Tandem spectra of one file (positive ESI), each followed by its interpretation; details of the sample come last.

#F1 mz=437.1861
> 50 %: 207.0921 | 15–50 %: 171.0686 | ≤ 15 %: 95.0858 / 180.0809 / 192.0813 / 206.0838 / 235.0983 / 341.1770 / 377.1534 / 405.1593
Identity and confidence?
Tentatively CCCCc1nc(Cl)c(COC)n1Cc1ccc(-c2ccccc2-c2nn[nH]n2)cc1 (C23H25ClN6O, [M+H]+). Class: Azoles. (p = 0.60). It comes off at 9.3 min.
Peak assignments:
- 405.1593 C22H22ClN6+ (CH4O lost)
- 377.1534 C22H22ClN4+ (CH4N2O lost)
- 341.1770 C22H21N4+ (CH5ClN2O lost)
- 235.0983 C14H11N4+
- 207.0921 C14H11N2+
- 192.0813 C14H10N+
- 180.0809 C13H10N+
- 171.0686 C8H12ClN2+
- 95.0858 C7H11+
Chance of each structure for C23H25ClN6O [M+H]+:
- CCCCc1nc(Cl)c(COC)n1Cc1ccc(-c2ccccc2-c2nn[nH]n2)cc1 60%
- not listed 40%

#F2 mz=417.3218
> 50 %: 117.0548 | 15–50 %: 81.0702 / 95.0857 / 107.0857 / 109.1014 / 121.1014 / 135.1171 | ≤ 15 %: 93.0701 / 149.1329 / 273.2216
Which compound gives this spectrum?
Candidate ion formulas, none certain: C23H45O6+ 0.86. Top candidate: [M+H]+ of C23H44O6. Under C23H45O6+: fragments: 149.1329 C11H17+, 135.1171 C10H15+, 121.1014 C9H13+, 117.0548 C5H9O3+, 109.1014 C8H13+, 107.0857 C8H11+, 95.0857 C7H11+, 93.0701 C7H9+, 81.0702 C6H9+. It comes off at 9.9 min.

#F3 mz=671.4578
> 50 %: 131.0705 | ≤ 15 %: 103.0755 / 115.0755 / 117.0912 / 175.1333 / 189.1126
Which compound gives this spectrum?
Ion formula probably C33H67O13+. Another ion of the same compound would help confirm this. (p = 0.83). It comes off at 9.5 min.
Peak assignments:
- 131.0705 C6H11O3+
- 117.0912 C6H13O2+
- 103.0755 C5H11O2+

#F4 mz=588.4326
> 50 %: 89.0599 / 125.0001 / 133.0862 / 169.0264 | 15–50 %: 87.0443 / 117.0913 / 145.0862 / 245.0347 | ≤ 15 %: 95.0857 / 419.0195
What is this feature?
Ion C28H62NO11+, likely [M+NH4]+ of C28H58O11; structure open. Class: Organooxygen compounds. A better scan would help confirm this. (p = 0.92). It comes off at 9.6 min.
Peak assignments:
- 145.0862 C7H13O3+
- 133.0862 C6H13O3+
- 117.0913 C6H13O2+
- 95.0857 C7H11+
- 89.0599 C4H9O2+
- 87.0443 C4H7O2+
Chance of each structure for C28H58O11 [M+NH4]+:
- CCCCCCCCOCCOCCOCCOCCOCCOCCOCCOCCOCCOCCO 45%
- CCCCC(CC)COCCOCCOCCOCCOCCOCCOCCOCCOCCOCCO 5%
- not listed 50%

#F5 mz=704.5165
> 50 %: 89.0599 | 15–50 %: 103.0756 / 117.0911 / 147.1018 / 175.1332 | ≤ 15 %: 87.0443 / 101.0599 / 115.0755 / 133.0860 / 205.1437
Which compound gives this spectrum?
[M+NH4]+ of C34H70O13; a weak lead is CCCCCCCCCCOCCOCCOCCOCCOCCOCCOCCOCCOCCOCCOCCOCCO or something close to it. Class: Organooxygen compounds. (p = 0.50). It comes off at 9.0 min.
Peak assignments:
- 205.1437 C10H21O4+
- 175.1332 C9H19O3+
- 147.1018 C7H15O3+
- 133.0860 C6H13O3+
- 117.0911 C6H13O2+
- 115.0755 C6H11O2+
- 103.0756 C5H11O2+
- 101.0599 C5H9O2+
- 89.0599 C4H9O2+
- 87.0443 C4H7O2+

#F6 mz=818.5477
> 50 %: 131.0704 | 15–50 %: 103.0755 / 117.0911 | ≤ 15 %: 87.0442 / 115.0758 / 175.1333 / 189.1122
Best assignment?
Ion formula probably C39H80NO16+. (p = 0.65). It comes off at 10.0 min.
Peak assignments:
- 189.1122 C9H17O4+
- 175.1333 C9H19O3+
- 131.0704 C6H11O3+
- 117.0911 C6H13O2+
- 115.0758 C6H11O2+
- 103.0755 C5H11O2+

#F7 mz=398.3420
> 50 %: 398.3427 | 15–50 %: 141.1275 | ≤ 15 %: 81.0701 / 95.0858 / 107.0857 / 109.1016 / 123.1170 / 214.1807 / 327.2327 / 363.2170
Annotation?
Ion formula probably C27H44NO+. (p = 0.69). It comes off at 9.3 min.
Peak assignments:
- 398.3427 precursor
- 141.1275 C9H17O+
- 123.1170 C9H15+
- 109.1016 C8H13+
- 107.0857 C8H11+
- 95.0858 C7H11+
- 81.0701 C6H9+
Chance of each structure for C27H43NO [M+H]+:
- Solanidine, CC1CCC2C(C)C3C(CC4C5CC=C6CC(O)CCC6(C)C5CCC43C)N2C1 25%
- not listed 75%

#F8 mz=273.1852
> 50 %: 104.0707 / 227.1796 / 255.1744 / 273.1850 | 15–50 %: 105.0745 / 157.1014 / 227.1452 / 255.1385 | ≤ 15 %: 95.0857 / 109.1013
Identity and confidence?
Ion formula C18H25O2+; adduct and structure open. (p = 1.00). It comes off at 9.4 min.
Peak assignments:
- 273.1850 precursor
- 255.1744 C18H23O+ (H2O lost)
- 227.1796 C17H23+ (CH2O2 lost)
- 157.1014 C12H13+ (C6H12O2 lost)
- 109.1013 C8H13+ (C10H12O2 lost)
- 95.0857 C7H11+ (C11H14O2 lost)

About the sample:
Source given for the study: environmental samples
MS platform: Q Exactive
Study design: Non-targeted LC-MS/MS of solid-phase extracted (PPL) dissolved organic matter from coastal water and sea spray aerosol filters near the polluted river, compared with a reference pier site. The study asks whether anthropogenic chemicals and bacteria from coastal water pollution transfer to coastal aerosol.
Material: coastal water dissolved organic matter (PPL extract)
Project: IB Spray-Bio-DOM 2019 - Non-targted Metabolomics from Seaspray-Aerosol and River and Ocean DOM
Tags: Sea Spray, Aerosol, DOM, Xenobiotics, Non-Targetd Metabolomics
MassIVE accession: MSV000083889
